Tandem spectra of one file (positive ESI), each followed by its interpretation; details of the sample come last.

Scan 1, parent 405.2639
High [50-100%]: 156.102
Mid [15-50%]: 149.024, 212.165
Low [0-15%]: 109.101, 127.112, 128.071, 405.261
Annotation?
The ion is C24H37O5+. This scan alone may not settle the call. Much of the strong signal is not assigned to this ion. Retention 10.5 min.

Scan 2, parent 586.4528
High [50-100%]: 89.060 [C4H9O2+]
Mid [15-50%]: 85.101 [C6H13+], 133.086 [C6H13O3+]
Low [0-15%]: 83.086 [C6H11+], 87.044 [C4H7O2+], 117.091 [C6H13O2+], 131.107 [C7H15O2+], 177.113 [C8H17O4+], 229.217 [C14H29O2+], 239.150 [C10H23O6+], 273.243 [C16H33O3+], 283.176 [C12H27O7+]
Annotation?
Tentatively CCCCCCCCCCCOCCOCCOCCOCCOCCOCCOCCOCCOCCO or a related isomer (C29H60O10, [M+NH4]+). Confidence 0.51. Retention 10.6 min.

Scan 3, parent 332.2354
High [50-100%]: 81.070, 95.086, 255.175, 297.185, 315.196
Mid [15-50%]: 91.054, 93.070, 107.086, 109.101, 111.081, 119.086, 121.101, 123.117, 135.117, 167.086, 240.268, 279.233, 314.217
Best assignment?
Small ions: 135.117 C10H15+, 123.117 C9H15+, 121.101 C9H13+, 119.086 C9H11+, 111.081 C7H11O+, 109.101 C8H13+, 107.086 C8H11+, 95.086 C7H11+, 93.070 C7H9+, 91.054 C7H7+, 81.070 C6H9+. No confident formula. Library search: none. Retention 10.6 min.

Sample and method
Source given for the study: environmental samples
Instrument: Q Exactive
Study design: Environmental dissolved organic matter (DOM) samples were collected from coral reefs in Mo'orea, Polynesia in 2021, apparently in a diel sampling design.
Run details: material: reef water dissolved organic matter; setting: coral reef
Dataset: Moorea2021 Diel PearlJam Recharge
